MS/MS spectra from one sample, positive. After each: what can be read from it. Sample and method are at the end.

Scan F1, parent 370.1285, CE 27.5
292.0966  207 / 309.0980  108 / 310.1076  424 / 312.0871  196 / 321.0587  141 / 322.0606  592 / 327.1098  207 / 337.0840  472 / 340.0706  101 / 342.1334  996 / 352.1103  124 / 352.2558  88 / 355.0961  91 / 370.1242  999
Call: Neutral losses: CO to 342.1334, C2H4O2 to 310.1076.

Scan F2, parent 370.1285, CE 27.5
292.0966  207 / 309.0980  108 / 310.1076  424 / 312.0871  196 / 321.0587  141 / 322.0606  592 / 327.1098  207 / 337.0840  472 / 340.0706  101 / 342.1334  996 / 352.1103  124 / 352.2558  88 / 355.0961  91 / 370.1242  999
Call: Neutral losses: CO to 342.1334, C2H4O2 to 310.1076.

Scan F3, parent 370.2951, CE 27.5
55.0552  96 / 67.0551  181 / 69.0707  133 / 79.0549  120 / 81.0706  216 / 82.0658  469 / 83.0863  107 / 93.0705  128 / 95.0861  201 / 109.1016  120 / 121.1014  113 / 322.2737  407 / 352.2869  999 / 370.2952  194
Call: Composition C21H40NO4+; not identified further.
Assigned peaks: 55.0552 C4H7+; 67.0551 C5H7+; 69.0707 C5H9+; 79.0549 C6H7+; 81.0706 C6H9+; 82.0658 C5H8N+; 83.0863 C6H11+; 93.0705 C7H9+; 95.0861 C7H11+; 109.1016 C8H13+; 121.1014 C9H13+; 322.2737 C20H36NO2+ loss of CH4O2; 370.2952 C21H40NO4+ (precursor)

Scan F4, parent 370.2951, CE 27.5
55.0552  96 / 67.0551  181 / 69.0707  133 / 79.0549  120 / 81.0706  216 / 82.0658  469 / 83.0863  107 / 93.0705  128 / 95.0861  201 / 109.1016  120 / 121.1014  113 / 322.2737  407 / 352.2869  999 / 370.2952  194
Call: Ion formula probably C21H40NO4+.
Assigned peaks: 55.0552 C4H7+; 67.0551 C5H7+; 69.0707 C5H9+; 79.0549 C6H7+; 81.0706 C6H9+; 82.0658 C5H8N+; 83.0863 C6H11+; 93.0705 C7H9+; 95.0861 C7H11+; 109.1016 C8H13+; 121.1014 C9H13+; 322.2737 C20H36NO2+ loss of CH4O2; 370.2952 C21H40NO4+ (precursor)

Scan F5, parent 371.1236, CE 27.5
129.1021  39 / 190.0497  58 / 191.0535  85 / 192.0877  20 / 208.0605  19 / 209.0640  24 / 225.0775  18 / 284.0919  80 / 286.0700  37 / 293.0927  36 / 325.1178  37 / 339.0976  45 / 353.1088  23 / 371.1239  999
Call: Ion formula probably C19H19N2O6+.
Assigned peaks: 190.0497 C10H8NO3+; 208.0605 C10H10NO4+; 284.0919 C16H14NO4+ loss of C3H5NO2; 286.0700 C15H12NO5+ loss of C4H7NO; 293.0927 C17H13N2O3+ loss of C2H6O3; 325.1178 C18H17N2O4+ loss of CH2O2; 339.0976 C18H15N2O5+ loss of CH4O; 371.1239 C19H19N2O6+ (precursor)

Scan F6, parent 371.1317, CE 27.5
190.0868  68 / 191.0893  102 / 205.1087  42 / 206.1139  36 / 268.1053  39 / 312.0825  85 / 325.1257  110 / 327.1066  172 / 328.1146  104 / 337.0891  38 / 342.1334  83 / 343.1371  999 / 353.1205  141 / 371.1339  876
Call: Neutral losses: H2O to 353.1205, CO to 343.1371, CH2O2 to 325.1257.

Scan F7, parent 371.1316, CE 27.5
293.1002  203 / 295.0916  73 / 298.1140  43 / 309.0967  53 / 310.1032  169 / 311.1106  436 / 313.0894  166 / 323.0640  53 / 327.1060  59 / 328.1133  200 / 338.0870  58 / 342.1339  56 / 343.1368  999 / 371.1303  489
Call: Neutral losses: CO to 343.1368, C2H4O2 to 311.1106.

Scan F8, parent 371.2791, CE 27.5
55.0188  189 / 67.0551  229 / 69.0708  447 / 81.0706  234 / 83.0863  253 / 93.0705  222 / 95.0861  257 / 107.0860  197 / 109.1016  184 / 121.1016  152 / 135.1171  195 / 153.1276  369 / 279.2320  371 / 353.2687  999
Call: Tentatively the lipid MG 18:2;O (C21H38O5, [M+H]+).
Assigned peaks: 55.0188 C3H3O+; 67.0551 C5H7+; 69.0708 C5H9+; 81.0706 C6H9+; 83.0863 C6H11+; 93.0705 C7H9+; 95.0861 C7H11+; 107.0860 C8H11+; 109.1016 C8H13+; 121.1016 C9H13+; 135.1171 C10H15+; 153.1276 C10H17O+; 279.2320 C18H31O2+ loss of C3H8O3; 353.2687 C21H37O4+ loss of H2O

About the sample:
Source given for the study: Coptis chinensis
Instrument: Q Exactive
Project: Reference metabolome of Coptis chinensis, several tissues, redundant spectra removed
